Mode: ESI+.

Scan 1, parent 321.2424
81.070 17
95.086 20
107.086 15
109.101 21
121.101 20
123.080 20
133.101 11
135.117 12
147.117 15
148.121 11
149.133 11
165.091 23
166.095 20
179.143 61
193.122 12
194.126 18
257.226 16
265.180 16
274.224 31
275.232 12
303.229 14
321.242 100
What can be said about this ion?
Likely formula C20H32O3 ([M+H]+, ion C20H33O3+). Observed at 4.3 min.
Possible structures for C20H32O3 [M+H]+ (probability): Isocupressic acid, C=C1CCC2C(C)(C(=O)O)CCCC2(C)C1CCC(C)=CCO (7%); CC1(O)CC23CCC4C(C)(C(=O)O)CCCC4(C)C2CCC1C3 (5%); something else (88%)
Assigned peaks: 321.242 = precursor; 265.180 = C16H25O3+ (loss of C4H8); 257.226 = C19H29+ (loss of CH2O2 + H2O); 193.122 = C12H17O2+; 179.143 = C12H19O+; 165.091 = C10H13O2+; 149.133 = C11H17+; 147.117 = C11H15+; 135.117 = C10H15+; 133.101 = C10H13+; 123.080 = C8H11O+; 109.101 = C8H13+; 107.086 = C8H11+; 95.086 = C7H11+; 81.070 = C6H9+

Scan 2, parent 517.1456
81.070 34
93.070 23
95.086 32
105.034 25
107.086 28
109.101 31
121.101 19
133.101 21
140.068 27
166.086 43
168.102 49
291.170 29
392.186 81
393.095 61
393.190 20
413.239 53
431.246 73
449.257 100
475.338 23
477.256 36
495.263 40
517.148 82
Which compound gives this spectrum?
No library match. No confident formula. Small ions: 133.101 C10H13+, 109.101 C8H13+, 107.086 C8H11+, 95.086 C7H11+, 93.070 C7H9+, 81.070 C6H9+. Observed at 4.4 min.

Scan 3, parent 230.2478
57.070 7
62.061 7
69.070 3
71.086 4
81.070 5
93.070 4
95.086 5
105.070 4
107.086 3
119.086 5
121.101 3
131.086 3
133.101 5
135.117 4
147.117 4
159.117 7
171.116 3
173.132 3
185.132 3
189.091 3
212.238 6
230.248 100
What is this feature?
Composition C14H32NO+; not identified further. Observed at 4.4 min.

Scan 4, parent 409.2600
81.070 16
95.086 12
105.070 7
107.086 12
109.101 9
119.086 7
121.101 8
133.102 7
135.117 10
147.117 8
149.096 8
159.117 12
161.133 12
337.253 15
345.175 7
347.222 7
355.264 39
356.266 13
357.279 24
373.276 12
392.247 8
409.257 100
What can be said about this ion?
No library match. No confident formula. Small ions: 161.133 C12H17+, 159.117 C12H15+, 147.117 C11H15+, 135.117 C10H15+, 133.102 C10H13+, 119.086 C9H11+, 109.101 C8H13+, 107.086 C8H11+, 105.070 C8H9+, 95.086 C7H11+, 81.070 C6H9+. Observed at 4.6 min.

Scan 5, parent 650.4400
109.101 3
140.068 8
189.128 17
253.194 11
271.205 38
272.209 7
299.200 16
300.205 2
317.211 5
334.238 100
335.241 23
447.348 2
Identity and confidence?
Tentative composition C40H60NO6+. This ion alone may not settle the call. Observed at 4.6 min.
Assigned peaks: 334.238 = C20H32NO3+; 317.211 = C20H29O3+; 299.200 = C20H27O2+; 271.205 = C19H27O+; 253.194 = C19H25+; 189.128 = C13H17O+

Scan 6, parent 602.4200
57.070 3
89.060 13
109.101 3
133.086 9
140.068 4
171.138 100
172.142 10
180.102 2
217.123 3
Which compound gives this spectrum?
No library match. Candidate ion formulas, none certain: C39H56NO4+, score 0.36. Small ions: 89.060 C4H9O2+. Observed at 4.6 min.

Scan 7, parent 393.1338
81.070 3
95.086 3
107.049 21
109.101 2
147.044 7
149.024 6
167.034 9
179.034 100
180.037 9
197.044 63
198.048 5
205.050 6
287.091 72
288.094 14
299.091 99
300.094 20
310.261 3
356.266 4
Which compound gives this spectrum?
Tentatively methylphelligrin A, COc1cc2c(c(O)c1Cc1ccccc1O)C(=O)CC(c1ccc(O)cc1)O2 or a related isomer (C23H20O6, [M+H]+). Observed at 4.8 min.
Possible structures for C23H20O6 [M+H]+ (probability): COc1cc(O)c(Cc2ccccc2O)c(O)c1C(=O)C=Cc1ccc(O)cc1 (17%); methylphelligrin A, COc1cc2c(c(O)c1Cc1ccccc1O)C(=O)CC(c1ccc(O)cc1)O2 (14%); Methylphelligrin B, COc1cc(O)c2c(c1Cc1ccccc1O)OC(c1ccc(O)cc1)CC2=O (11%); COc1cc(O)c(Cc2ccccc2O)c2c1C(=O)CC(c1ccc(O)cc1)O2 (in silico) (10%); something else (48%)
Assigned peaks: 299.091 = C17H15O5+ (loss of C6H6O); 287.091 = C16H15O5+; 205.050 = C11H9O4+; 197.044 = C9H9O5+; 179.034 = C9H7O4+; 167.034 = C8H7O4+; 149.024 = C8H5O3+; 147.044 = C9H7O2+; 107.049 = C7H7O+

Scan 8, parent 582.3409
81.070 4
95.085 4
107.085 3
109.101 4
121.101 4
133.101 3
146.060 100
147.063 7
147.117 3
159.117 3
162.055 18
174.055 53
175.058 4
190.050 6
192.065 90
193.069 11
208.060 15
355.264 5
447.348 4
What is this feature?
Tentative composition C34H48NO7+. Observed at 4.9 min.
Assigned peaks: 355.264 = C24H35O2+; 208.060 = C10H10NO4+; 192.065 = C10H10NO3+; 190.050 = C10H8NO3+; 174.055 = C10H8NO2+; 162.055 = C9H8NO2+; 146.060 = C9H8NO+; 109.101 = C8H13+; 95.085 = C7H11+; 81.070 = C6H9+

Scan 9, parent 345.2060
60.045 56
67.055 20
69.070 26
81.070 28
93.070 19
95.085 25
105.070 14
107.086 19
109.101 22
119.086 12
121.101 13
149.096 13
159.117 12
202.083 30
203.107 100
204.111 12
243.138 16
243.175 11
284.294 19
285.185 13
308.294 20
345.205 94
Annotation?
Likely formula C21H28O4 ([M+H]+, ion C21H29O4+). Class: Prenol lipids. Observed at 4.9 min.
Assigned peaks: 345.205 = precursor; 285.185 = C19H25O2+ (loss of C2H4O2); 243.175 = C17H23O+; 243.138 = C16H19O2+; 203.107 = C13H15O2+; 159.117 = C12H15+; 149.096 = C10H13O+; 119.086 = C9H11+; 109.101 = C8H13+; 107.086 = C8H11+; 105.070 = C8H9+; 95.085 = C7H11+; 93.070 = C7H9+; 81.070 = C6H9+; 69.070 = C5H9+; 67.055 = C5H7+

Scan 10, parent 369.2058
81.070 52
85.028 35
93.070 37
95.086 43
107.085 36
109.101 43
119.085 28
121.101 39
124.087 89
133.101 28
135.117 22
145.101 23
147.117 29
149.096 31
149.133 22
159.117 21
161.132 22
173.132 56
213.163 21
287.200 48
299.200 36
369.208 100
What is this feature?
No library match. No confident formula. Small ions: 173.132 C13H17+, 161.132 C12H17+, 159.117 C12H15+, 149.133 C11H17+, 147.117 C11H15+, 145.101 C11H13+, 135.117 C10H15+, 133.101 C10H13+, 119.085 C9H11+, 109.101 C8H13+, 107.085 C8H11+, 95.086 C7H11+, 93.070 C7H9+, 85.028 C4H5O2+, 81.070 C6H9+. Observed at 4.9 min.

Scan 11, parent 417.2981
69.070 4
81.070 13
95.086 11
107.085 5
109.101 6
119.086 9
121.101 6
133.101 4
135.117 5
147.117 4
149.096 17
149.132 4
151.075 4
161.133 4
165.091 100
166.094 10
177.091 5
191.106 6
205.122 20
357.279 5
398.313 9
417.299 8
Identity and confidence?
Likely formula C26H40O4 ([M+H]+, ion C26H41O4+). Observed at 5.0 min.
Assigned peaks: 417.299 = precursor; 357.279 = C24H37O2+ (loss of C2H4O2); 205.122 = C13H17O2+; 191.106 = C12H15O2+; 177.091 = C11H13O2+; 165.091 = C10H13O2+; 161.133 = C12H17+; 151.075 = C9H11O2+; 149.096 = C10H13O+; 135.117 = C10H15+; 119.086 = C9H11+; 109.101 = C8H13+; 107.085 = C8H11+; 95.086 = C7H11+; 81.070 = C6H9+

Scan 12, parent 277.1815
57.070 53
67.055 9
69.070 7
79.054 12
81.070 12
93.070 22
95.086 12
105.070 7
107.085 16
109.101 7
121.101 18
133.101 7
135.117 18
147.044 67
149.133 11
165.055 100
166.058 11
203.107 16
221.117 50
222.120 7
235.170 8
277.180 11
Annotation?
Tentatively 3,5-Di-tert-butyl-4-hydroxycinnamic acid, (E)-, CC(C)(C)c1cc(C=CC(=O)O)cc(C(C)(C)C)c1O (C17H24O3, [M+H]+). Observed at 5.1 min.
Possible structures for C17H24O3 [M+H]+ (probability): 3,5-Di-tert-butyl-4-hydroxycinnamic acid, (E)-, CC(C)(C)c1cc(C=CC(=O)O)cc(C(C)(C)C)c1O (62%); 3-(3,5-ditert-butyl-2-hydroxyphenyl)prop-2-enoic acid, CC(C)(C)c1cc(C=CC(=O)O)c(O)c(C(C)(C)C)c1 (4%); 6,8-ditert-butyl-2-hydroxy-2,3-dihydrochromen-4-one, CC(C)(C)c1cc2c(c(C(C)(C)C)c1)OC(O)CC2=O (3%); something else (31%)
Assigned peaks: 277.180 = precursor; 235.170 = C15H23O2+ (loss of C2H2O); 221.117 = C13H17O3+ (loss of C4H8); 203.107 = C13H15O2+ (loss of C4H10O); 165.055 = C9H9O3+; 149.133 = C11H17+; 147.044 = C9H7O2+; 135.117 = C10H15+; 133.101 = C10H13+; 109.101 = C8H13+; 107.085 = C8H11+; 105.070 = C8H9+; 95.086 = C7H11+; 93.070 = C7H9+; 81.070 = C6H9+; 79.054 = C6H7+; 69.070 = C5H9+; 67.055 = C5H7+; 57.070 = C4H9+

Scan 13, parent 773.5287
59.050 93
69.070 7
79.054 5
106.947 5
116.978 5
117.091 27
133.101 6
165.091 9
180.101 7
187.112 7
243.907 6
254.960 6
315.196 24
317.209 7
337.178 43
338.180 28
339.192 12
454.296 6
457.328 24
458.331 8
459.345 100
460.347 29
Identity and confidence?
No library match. No confident formula. Small ions: 133.101 C10H13+, 79.054 C6H7+, 69.070 C5H9+, 59.050 C3H7O+. Observed at 5.1 min.

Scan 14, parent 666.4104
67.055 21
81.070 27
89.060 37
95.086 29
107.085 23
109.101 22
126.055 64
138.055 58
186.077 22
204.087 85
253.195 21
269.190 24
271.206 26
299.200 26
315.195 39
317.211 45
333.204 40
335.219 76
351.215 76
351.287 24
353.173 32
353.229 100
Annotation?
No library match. No confident formula. Small ions: 109.101 C8H13+, 107.085 C8H11+, 95.086 C7H11+, 89.060 C4H9O2+, 81.070 C6H9+, 67.055 C5H7+. Often a marker: 89.060 (polyethylene glycol unit); isomers are possible. Observed at 5.1 min.

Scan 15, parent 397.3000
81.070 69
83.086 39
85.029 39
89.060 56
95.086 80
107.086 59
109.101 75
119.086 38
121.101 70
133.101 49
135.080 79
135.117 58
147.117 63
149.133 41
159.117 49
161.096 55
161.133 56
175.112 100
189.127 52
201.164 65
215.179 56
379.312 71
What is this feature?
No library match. No confident formula. Small ions: 161.133 C12H17+, 159.117 C12H15+, 149.133 C11H17+, 147.117 C11H15+, 135.117 C10H15+, 133.101 C10H13+, 119.086 C9H11+, 109.101 C8H13+, 107.086 C8H11+, 95.086 C7H11+, 89.060 C4H9O2+, 85.029 C4H5O2+, 83.086 C6H11+, 81.070 C6H9+. Often a marker: 89.060 (polyethylene glycol unit); isomers are possible. Observed at 5.2 min.

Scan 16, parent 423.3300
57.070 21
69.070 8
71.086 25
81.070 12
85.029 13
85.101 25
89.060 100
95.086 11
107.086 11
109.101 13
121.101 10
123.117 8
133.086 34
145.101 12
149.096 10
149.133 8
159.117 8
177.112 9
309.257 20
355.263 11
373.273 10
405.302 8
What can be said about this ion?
Tentative composition C22H47O7+. Observed at 5.2 min.
Possible structures for C22H46O7 [M+H]+ (probability): CCCCCCCCCCOCCOCCOCCOCCOCCOCCO (39%); something else (61%)
Assigned peaks: 177.112 = C8H17O4+; 159.117 = C12H15+; 149.133 = C11H17+; 149.096 = C10H13O+; 145.101 = C11H13+; 133.086 = C6H13O3+; 123.117 = C9H15+; 109.101 = C8H13+; 107.086 = C8H11+; 95.086 = C7H11+; 89.060 = C4H9O2+; 85.101 = C6H13+; 85.029 = C4H5O2+; 81.070 = C6H9+; 71.086 = C5H11+; 69.070 = C5H9+; 57.070 = C4H9+

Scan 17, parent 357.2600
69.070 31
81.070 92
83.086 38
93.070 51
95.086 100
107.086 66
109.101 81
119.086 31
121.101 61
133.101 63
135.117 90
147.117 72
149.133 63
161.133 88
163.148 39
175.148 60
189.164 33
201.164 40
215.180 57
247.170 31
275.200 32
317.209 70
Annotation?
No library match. No confident formula. Small ions: 163.148 C12H19+, 161.133 C12H17+, 149.133 C11H17+, 147.117 C11H15+, 135.117 C10H15+, 133.101 C10H13+, 119.086 C9H11+, 109.101 C8H13+, 107.086 C8H11+, 95.086 C7H11+, 93.070 C7H9+, 83.086 C6H11+, 81.070 C6H9+, 69.070 C5H9+. Observed at 5.2 min.

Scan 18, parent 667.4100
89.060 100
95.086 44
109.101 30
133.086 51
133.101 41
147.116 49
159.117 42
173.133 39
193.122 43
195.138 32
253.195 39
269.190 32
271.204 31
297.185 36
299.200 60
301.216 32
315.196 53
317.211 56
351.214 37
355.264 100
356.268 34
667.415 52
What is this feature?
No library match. No confident formula. Small ions: 173.133 C13H17+, 159.117 C12H15+, 133.101 C10H13+, 109.101 C8H13+, 95.086 C7H11+, 89.060 C4H9O2+. Often a marker: 89.060 (polyethylene glycol unit); isomers are possible. Observed at 5.3 min.

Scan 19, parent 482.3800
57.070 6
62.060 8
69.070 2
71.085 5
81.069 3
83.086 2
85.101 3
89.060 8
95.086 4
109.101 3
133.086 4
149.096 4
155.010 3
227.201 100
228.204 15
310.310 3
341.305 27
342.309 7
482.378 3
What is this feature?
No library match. No confident formula. Small ions: 89.060 C4H9O2+, 62.060 C2H8NO+, 57.070 C4H9+. Observed at 5.4 min.

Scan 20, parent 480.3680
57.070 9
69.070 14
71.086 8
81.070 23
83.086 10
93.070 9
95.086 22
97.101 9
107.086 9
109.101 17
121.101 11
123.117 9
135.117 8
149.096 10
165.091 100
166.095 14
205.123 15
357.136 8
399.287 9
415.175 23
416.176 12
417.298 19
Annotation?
Tentative composition C28H50NO5+. Observed at 5.4 min.
Assigned peaks: 417.298 = C26H41O4+ (loss of C2H9NO); 399.287 = C26H39O3+ (loss of C2H11NO2); 205.123 = C13H17O2+; 165.091 = C10H13O2+; 149.096 = C10H13O+; 135.117 = C10H15+; 123.117 = C9H15+; 109.101 = C8H13+; 107.086 = C8H11+; 97.101 = C7H13+; 95.086 = C7H11+; 93.070 = C7H9+; 83.086 = C6H11+; 81.070 = C6H9+; 71.086 = C5H11+; 69.070 = C5H9+; 57.070 = C4H9+

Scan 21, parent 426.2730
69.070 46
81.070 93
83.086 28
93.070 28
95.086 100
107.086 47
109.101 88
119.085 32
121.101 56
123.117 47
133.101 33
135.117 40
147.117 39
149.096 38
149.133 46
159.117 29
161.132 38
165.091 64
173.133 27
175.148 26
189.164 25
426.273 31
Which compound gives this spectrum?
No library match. No confident formula. Small ions: 173.133 C13H17+, 161.132 C12H17+, 159.117 C12H15+, 149.133 C11H17+, 147.117 C11H15+, 135.117 C10H15+, 133.101 C10H13+, 123.117 C9H15+, 119.085 C9H11+, 109.101 C8H13+, 107.086 C8H11+, 95.086 C7H11+, 93.070 C7H9+, 83.086 C6H11+, 81.070 C6H9+, 69.070 C5H9+. Observed at 5.5 min.

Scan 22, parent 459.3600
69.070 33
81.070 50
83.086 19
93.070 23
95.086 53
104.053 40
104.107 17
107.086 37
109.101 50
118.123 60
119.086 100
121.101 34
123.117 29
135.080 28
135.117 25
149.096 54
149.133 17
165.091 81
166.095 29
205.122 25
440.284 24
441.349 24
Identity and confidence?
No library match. Candidate ion formulas, none certain: C28H47N2O3+, score 0.67. If right, neutral C28H46N2O3, [M+H]+. Under C28H47N2O3+: fragment formulas: 441.349 C28H45N2O2+, 205.122 C13H17O2+, 165.091 C10H13O2+, 149.133 C11H17+, 149.096 C10H13O+, 135.117 C10H15+, 135.080 C9H11O+, 123.117 C9H15+, 119.086 C9H11+, 118.123 C6H16NO+, 109.101 C8H13+, 107.086 C8H11+, 104.107 C5H14NO+, 95.086 C7H11+, 93.070 C7H9+, 83.086 C6H11+, 81.070 C6H9+, 69.070 C5H9+. Neutral losses: H2O to 441.349. Observed at 5.6 min.

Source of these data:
Sample origin: Rattus norvegicus
MS platform: Q Exactive
Material: feces
Title: ONR RatStudy
MassIVE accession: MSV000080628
